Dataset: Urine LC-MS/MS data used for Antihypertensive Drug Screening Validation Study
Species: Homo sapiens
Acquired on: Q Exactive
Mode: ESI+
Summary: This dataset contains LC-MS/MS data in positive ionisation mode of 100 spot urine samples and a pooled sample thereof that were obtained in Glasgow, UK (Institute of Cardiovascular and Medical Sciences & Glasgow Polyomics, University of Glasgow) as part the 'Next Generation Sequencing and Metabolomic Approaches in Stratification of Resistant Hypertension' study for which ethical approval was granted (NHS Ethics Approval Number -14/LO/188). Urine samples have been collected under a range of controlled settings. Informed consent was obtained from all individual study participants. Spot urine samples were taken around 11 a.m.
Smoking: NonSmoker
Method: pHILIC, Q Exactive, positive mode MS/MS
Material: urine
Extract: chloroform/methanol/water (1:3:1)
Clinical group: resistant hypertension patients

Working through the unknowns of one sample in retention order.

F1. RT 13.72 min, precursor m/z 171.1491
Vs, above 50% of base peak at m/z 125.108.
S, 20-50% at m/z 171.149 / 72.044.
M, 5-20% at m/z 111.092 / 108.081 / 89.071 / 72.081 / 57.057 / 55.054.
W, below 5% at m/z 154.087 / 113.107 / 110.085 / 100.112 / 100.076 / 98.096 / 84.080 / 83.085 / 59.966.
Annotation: By mass alone: 125.108 C7H13N2+, 111.092 C6H11N2+, 89.071 C3H9N2O+, 72.081 C4H10N+, 72.044 C3H6NO+, 55.054 C4H7+.

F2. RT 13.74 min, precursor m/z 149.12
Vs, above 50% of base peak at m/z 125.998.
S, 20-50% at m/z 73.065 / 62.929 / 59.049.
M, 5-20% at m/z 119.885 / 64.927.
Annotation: No annotation.

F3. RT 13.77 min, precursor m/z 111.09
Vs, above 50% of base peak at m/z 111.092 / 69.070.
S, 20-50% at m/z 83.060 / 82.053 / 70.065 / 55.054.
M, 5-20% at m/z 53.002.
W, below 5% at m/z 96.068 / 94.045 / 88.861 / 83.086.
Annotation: By mass alone: 83.060 C4H7N2+, 70.065 C4H8N+, 69.070 C5H9+, 55.054 C4H7+. Often a marker: 70.065 (proline immonium); isomers are possible.

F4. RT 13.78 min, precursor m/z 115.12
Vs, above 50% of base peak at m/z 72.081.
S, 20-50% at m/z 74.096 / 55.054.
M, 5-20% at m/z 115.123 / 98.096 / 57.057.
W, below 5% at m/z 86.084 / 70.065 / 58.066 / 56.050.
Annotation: Unknown.

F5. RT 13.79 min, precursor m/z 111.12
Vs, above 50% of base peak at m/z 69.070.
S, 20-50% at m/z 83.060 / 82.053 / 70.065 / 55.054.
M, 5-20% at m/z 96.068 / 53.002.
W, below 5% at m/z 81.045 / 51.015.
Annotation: Unknown.

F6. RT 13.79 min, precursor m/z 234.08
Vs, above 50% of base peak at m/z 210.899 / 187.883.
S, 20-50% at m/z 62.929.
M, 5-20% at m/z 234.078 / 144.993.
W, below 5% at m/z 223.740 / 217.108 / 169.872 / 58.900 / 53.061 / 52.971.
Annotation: Reads as inorganic or metal-containing ion. (p = 0.80)

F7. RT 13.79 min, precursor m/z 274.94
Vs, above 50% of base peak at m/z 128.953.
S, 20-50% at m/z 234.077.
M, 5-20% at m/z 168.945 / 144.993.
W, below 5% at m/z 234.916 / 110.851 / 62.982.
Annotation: Reads as inorganic or metal-containing ion. (p = 0.80)

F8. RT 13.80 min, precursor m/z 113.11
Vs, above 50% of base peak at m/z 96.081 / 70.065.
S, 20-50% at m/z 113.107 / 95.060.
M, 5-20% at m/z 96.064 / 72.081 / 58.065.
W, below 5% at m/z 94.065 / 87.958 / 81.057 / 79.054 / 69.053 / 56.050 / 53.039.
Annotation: No annotation.

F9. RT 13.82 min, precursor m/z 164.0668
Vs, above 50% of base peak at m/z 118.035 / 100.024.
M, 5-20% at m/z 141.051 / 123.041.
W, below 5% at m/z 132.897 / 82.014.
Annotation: Likely magnesium adduct ion: MgC6H10N3O+. (p = 0.56)

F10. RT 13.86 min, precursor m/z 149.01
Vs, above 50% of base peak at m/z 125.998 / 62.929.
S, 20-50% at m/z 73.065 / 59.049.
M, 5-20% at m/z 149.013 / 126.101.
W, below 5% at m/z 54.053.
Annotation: Unknown.

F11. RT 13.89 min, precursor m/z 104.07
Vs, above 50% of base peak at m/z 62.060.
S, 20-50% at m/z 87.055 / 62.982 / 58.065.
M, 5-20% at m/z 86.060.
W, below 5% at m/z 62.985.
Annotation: By mass alone: 86.060 C4H8NO+, 62.060 C2H8NO+, 58.065 C3H8N+.

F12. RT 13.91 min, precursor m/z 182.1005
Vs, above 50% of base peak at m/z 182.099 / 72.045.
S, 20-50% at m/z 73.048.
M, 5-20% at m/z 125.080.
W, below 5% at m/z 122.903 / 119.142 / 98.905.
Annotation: Composition C9H13N2O2+; not identified further. The selected precursor is its M+1 isotope peak. (p = 0.96)

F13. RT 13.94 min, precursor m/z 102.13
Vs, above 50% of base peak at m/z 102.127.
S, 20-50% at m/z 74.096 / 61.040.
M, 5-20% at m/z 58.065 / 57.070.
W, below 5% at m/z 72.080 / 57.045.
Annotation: Not annotated.

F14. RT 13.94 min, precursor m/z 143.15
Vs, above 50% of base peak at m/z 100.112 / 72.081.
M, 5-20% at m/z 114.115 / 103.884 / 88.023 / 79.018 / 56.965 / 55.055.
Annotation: Possibly a dimer of the ion at 72.081.

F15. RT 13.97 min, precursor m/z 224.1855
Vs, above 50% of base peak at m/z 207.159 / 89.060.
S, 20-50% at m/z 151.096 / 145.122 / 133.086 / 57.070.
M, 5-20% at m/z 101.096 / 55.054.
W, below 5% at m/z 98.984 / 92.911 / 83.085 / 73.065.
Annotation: Not annotated.

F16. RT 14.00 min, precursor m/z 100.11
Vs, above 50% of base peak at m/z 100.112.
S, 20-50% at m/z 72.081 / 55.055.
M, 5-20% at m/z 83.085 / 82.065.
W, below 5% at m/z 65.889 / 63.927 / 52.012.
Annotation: By mass alone: 83.085 C6H11+.

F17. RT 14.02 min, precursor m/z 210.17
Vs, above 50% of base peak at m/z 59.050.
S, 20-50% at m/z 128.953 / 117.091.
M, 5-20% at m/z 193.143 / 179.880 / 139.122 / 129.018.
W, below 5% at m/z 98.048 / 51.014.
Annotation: Unknown.

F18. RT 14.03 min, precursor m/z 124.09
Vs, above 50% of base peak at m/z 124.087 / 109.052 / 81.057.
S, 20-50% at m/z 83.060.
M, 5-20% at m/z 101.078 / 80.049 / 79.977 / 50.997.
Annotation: Unassigned.

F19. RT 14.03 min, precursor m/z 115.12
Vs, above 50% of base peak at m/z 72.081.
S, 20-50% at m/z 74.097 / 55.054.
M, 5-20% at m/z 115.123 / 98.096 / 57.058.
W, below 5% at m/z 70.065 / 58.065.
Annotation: Not annotated.

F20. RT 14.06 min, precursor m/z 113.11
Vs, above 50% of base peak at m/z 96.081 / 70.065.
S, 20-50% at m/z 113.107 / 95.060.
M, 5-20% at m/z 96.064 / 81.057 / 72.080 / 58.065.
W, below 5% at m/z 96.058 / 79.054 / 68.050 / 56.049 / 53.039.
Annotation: Not annotated.

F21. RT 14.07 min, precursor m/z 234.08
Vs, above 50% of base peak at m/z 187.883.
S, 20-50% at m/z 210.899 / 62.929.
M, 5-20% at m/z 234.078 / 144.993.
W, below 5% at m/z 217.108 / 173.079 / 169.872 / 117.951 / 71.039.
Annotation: Reads as inorganic or metal-containing ion. (p = 0.80)

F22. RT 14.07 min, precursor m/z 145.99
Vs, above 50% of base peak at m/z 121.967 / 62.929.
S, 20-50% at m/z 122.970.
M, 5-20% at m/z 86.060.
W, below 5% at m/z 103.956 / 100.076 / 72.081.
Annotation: Reads as inorganic or metal-containing ion. (p = 0.80)

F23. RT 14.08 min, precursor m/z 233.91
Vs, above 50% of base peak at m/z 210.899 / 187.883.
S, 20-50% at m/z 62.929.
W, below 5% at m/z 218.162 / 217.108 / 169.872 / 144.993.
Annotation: Reads as inorganic or metal-containing ion. (p = 0.80)

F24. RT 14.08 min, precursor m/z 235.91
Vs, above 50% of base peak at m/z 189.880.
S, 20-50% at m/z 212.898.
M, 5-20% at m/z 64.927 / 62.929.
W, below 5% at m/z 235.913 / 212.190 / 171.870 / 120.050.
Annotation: Reads as inorganic or metal-containing ion. (p = 0.80)

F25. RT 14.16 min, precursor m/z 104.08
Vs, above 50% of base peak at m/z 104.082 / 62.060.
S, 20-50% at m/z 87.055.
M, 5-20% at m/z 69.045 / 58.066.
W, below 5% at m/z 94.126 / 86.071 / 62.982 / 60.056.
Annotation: By mass alone: 87.055 C3H7N2O+.
